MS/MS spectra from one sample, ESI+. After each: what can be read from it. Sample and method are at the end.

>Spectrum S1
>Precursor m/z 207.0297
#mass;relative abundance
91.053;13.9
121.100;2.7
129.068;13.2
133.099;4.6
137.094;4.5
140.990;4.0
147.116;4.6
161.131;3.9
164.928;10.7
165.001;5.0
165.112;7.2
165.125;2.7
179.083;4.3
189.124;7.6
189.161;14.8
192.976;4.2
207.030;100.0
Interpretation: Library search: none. Formula: undetermined. Retention 8.3 min.

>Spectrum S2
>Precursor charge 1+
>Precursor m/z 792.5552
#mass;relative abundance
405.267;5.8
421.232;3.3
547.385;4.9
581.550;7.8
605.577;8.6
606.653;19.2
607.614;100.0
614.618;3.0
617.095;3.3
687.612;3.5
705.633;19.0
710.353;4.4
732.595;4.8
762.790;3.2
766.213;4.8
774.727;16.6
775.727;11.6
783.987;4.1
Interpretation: Best ion formula, uncertain: C45H79NO8P+. Retention 8.7 min.

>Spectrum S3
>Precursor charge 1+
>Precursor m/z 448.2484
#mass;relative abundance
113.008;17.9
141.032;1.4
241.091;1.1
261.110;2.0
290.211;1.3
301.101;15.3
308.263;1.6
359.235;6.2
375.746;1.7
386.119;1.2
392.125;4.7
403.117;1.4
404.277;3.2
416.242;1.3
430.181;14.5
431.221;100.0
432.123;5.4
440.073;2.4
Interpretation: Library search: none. Tentative formulas, best first: C20H38N3O6S+, score 0.55. Under C20H38N3O6S+: fragments: 431.221 C20H35N2O6S+, 359.235 C18H35N2O3S+, 113.008 CH5O6+. Losses from the precursor: NH3 to 431.221. Retention 8.4 min.

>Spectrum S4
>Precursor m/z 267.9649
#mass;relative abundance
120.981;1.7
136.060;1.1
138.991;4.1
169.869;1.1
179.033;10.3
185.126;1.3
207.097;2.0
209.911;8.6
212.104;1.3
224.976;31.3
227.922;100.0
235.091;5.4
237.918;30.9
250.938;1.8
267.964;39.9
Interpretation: Likely inorganic or metal-containing ion. Retention 8.1 min.

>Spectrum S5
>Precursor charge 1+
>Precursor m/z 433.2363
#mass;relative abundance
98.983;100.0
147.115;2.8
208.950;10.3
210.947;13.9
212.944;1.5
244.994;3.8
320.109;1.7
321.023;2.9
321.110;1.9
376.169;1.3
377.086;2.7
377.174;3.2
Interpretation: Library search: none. Tentative formulas, best first: C24H34KN4O+, score 0.76. If right, neutral C24H34N4O, [M+K]+. Retention 14.7 min.

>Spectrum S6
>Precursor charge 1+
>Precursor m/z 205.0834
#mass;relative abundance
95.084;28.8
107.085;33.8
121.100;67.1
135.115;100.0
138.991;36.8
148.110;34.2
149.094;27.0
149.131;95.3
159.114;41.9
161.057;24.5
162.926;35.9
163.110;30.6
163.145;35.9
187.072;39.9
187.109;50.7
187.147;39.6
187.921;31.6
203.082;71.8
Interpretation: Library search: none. Formula: undetermined. Losses from the precursor: H2O to 187.072. Small ions: 107.085 C8H11+. Retention 13.1 min.

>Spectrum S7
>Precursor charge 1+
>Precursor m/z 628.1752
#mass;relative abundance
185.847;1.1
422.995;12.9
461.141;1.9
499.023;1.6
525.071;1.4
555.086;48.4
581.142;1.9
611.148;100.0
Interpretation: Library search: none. Tentative formulas, best first: C29H30N3O13+, score 0.23. Losses from the precursor: NH3 to 611.148. Retention 8.1 min.

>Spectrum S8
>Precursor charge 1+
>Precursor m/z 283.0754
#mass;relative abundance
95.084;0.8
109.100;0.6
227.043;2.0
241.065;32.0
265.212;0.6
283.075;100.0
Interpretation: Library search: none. Tentative formulas, best first: C20H11O2+, score 0.25. Losses from the precursor: C2H2O to 241.065. Retention 12.1 min.

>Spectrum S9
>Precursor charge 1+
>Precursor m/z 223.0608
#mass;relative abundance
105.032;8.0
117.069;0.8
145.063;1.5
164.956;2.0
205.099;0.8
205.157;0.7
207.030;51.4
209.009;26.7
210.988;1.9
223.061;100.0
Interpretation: Likely siloxane background ion. This scan alone may not settle the call. Retention 8.2 min.

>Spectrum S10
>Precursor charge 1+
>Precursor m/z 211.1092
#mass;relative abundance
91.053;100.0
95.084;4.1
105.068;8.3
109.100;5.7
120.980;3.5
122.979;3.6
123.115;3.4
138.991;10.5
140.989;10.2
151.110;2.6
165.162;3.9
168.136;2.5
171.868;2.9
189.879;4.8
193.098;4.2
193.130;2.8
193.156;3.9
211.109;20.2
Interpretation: Best ion formula, uncertain: C8H20O4P+. The call may need more than this one scan. Retention 10.9 min.

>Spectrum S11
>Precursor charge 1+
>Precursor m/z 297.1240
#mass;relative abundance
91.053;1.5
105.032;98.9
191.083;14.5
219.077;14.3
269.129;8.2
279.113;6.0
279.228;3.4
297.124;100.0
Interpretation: Best ion formula, uncertain: C17H17N2O3+. Retention 10.3 min.

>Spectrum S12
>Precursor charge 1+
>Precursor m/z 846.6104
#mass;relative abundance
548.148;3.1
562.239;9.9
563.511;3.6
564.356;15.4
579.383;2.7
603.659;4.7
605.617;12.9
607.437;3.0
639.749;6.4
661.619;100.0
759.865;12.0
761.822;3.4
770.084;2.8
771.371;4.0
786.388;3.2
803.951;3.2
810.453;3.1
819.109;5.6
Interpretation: Best ion formula, uncertain: C46H87NO10P+. What was isolated is the M+2 isotope of that ion. Retention 9.7 min.

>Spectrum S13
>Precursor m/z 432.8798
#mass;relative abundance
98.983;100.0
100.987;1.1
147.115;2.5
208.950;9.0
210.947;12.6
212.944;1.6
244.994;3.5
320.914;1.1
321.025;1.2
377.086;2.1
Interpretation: Likely inorganic or metal-containing ion. Retention 8.8 min.

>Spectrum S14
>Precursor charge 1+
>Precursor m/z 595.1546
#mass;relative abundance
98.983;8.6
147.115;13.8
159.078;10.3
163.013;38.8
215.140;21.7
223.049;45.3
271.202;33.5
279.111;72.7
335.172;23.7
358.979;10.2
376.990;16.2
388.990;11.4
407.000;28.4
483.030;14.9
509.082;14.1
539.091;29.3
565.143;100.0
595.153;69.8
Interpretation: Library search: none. Formula: undetermined. Losses from the precursor: CH2O to 565.143, C4H8 to 539.091. Retention 14.9 min.

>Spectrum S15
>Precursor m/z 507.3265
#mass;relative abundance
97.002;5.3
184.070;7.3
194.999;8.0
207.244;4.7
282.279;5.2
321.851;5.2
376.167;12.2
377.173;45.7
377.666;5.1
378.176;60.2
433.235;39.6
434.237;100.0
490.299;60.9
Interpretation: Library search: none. Tentative formulas, best first: C24H47N2O9+, score 0.58. If right, neutral C24H43NO9, [M+NH4]+. Under C24H47N2O9+: peaks explained: 490.299 C24H44NO9+, 434.237 C20H36NO9+, 378.176 C16H28NO9+, 282.279 C18H36NO+. Losses from the precursor: NH3 to 490.299. Retention 13.8 min.

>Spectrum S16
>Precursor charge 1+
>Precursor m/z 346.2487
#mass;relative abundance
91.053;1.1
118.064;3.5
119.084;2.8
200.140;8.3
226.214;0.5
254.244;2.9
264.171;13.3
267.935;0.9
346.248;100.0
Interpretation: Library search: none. Tentative formulas, best first: C20H32N3O2+, score 0.23. Retention 9.1 min.

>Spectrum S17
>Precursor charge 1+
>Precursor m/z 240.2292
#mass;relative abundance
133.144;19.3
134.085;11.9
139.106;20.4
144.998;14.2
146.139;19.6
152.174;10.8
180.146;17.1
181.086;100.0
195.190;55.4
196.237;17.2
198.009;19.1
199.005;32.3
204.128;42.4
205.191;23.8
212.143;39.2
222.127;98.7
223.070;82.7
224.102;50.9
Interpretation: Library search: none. Formula: undetermined. Retention 9.1 min.

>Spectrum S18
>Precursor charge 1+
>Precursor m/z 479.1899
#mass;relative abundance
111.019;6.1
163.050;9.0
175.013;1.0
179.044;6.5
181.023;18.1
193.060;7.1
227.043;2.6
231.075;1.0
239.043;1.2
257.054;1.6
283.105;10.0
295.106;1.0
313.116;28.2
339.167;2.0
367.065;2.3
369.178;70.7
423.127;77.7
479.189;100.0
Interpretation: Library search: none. Tentative formulas, best first: C23H28N4NaO6+, score 0.08. Losses from the precursor: C4H8 to 423.127. Small ions: 111.019 C4H3N2O2+. Retention 9.9 min.

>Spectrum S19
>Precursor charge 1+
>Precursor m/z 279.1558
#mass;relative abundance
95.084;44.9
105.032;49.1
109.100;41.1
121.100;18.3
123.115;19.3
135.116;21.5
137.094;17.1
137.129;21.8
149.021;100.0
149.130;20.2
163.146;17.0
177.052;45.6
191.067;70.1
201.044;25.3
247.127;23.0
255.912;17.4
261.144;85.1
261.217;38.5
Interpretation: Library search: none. Formula: undetermined. Losses from the precursor: H2O to 261.144. Retention 9.6 min.

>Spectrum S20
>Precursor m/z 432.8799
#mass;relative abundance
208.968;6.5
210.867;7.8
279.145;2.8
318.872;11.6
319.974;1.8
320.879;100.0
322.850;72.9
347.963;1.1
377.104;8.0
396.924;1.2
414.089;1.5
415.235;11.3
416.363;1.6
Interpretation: Likely inorganic or metal-containing ion. Retention 12.3 min.

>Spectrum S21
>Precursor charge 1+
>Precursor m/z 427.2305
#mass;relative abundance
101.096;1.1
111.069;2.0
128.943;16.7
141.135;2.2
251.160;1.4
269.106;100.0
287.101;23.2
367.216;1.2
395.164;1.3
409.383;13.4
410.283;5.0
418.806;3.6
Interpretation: Best ion formula, uncertain: C20H36NaO8+. This scan alone may not settle the call. Much of the strong signal is not assigned to this ion. Retention 11.1 min.

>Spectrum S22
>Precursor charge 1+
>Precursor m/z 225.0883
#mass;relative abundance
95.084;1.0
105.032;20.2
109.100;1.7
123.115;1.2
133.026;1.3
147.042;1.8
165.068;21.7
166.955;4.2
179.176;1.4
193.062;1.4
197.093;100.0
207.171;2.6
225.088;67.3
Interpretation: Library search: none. Tentative formulas, best first: C8H18O5P+, score 0.46; C13H14NaO2+, score 0.13. Losses from the precursor: CO to 197.093, C2H4O2 to 165.068. Retention 9.3 min.

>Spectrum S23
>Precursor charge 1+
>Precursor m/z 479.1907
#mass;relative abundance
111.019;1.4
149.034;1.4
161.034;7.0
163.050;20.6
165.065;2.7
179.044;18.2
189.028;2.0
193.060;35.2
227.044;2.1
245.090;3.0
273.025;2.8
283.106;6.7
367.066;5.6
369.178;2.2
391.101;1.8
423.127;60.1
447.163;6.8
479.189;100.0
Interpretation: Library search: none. Formula: undetermined. Losses from the precursor: CH4O to 447.163, C4H8 to 423.127. Retention 15.0 min.

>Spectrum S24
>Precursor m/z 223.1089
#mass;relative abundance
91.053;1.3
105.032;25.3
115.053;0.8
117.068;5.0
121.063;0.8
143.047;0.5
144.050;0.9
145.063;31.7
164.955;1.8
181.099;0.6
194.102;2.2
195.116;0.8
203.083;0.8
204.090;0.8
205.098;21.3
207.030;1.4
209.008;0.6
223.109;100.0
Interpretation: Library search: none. Formula: undetermined. Losses from the precursor: H2O to 205.098, C6H6 to 145.063. Retention 10.0 min.

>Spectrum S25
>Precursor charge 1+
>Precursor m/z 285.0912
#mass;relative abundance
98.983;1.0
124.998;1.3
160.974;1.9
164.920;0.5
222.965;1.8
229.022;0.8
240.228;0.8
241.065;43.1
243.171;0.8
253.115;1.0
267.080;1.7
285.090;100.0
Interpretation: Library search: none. Tentative formulas, best first: C20H13O2+, score 0.81. If right, neutral C20H12O2, [M+H]+. Retention 10.1 min.

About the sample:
Organism or sample type: Homo sapiens
Instrument: LTQ Orbitrap Velos
Sample: treatment: pandemic H1N1 influenza virus (Cal04); extract: MPLEx chloroform/methanol, organic phase (lipids); method: lipidomics LC-MS/MS, positive mode, C18 column, LTQ Orbitrap Velos; strain: Calu-3; time: 7 h; material: cultured lung cells, lipid extract
Title: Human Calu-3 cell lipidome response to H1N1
Keywords: omics, lipidomics, H7N9
MassIVE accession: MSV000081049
